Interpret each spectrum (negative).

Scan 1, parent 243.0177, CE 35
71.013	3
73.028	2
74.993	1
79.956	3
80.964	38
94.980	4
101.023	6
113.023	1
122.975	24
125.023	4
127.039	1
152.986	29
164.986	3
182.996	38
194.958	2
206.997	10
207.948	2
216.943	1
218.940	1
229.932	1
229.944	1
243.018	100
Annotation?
Precursor loses C6H10O5 to 80.964. By mass alone: 125.023 C6H5O3-, 101.023 C4H5O3-, 73.028 C3H5O2-, 71.013 C3H3O2-. Eluted at 13.3 min.

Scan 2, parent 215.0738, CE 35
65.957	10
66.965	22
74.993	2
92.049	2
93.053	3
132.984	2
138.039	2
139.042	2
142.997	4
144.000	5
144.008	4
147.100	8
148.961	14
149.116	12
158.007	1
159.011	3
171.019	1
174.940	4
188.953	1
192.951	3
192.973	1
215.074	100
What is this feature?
No confident match or formula. Eluted at 13.3 min.

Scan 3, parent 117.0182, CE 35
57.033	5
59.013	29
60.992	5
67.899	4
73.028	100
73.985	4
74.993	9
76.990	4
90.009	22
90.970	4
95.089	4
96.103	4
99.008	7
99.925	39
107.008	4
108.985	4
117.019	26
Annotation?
Precursor loses CO2 to 73.028. By mass alone: 99.008 C4H3O3-, 73.028 C3H5O2-, 59.013 C2H3O2-. The spectrum may be mixed. Eluted at 13.3 min.

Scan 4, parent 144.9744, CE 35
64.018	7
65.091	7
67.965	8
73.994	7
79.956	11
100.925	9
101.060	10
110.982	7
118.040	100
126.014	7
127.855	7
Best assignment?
No annotation. Eluted at 13.4 min.

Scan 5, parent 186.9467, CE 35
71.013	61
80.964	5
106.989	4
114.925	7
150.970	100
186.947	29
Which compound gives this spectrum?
Reads as inorganic or metal-containing ion. Eluted at 13.4 min.

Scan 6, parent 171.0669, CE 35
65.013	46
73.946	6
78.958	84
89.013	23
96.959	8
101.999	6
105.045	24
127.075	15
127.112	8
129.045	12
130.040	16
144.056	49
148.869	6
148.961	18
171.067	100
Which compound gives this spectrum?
Ion formula probably C9H7N4-. This spectrum alone may not be enough to confirm it. Eluted at 13.4 min.
Candidates for C9H8N4 [M-H]-, with the chance of each: 2-(2-phenylhydrazinyl)propanedinitrile, N#CC(C#N)NNc1ccccc1, p=0.09; CC(CC(C#N)C#N)C(C#N)C#N (in silico), p=0.03; 2-ethylpropane-1,1,3,3-tetracarbonitrile, CCC(C(C#N)C#N)C(C#N)C#N, p=0.03; other, p=0.85
Peak assignments: 171.067 C9H7N4- precursor; 144.056 C8H6N3-; 130.040 C7H4N3-; 129.045 C8H5N2-; 105.045 C6H5N2-; 65.013 C3HN2-

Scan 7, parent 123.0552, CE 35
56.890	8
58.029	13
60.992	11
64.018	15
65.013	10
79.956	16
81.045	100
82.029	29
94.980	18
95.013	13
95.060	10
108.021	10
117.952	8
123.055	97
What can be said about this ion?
Ion C6H7N2O-, likely [M-H]- of C6H8N2O; structure open. Eluted at 13.4 min.
Peak assignments: 123.055 C6H7N2O- precursor; 95.060 C5H7N2-; 82.029 C4H4NO-; 81.045 C4H5N2-; 65.013 C3HN2-; 64.018 C4H2N-; 58.029 C2H4NO-

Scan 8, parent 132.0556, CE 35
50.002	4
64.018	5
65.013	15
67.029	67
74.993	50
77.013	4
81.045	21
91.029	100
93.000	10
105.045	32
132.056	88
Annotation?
Precursor loses HCN to 105.045. By mass alone: 105.045 C6H5N2-, 91.029 C5H3N2-, 64.018 C4H2N-. Eluted at 13.4 min.

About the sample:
Mass spectrometer: Q Exactive
Run type: standard
Method: HILIC negative mode DDA
Material: standard mix of compounds in water
Run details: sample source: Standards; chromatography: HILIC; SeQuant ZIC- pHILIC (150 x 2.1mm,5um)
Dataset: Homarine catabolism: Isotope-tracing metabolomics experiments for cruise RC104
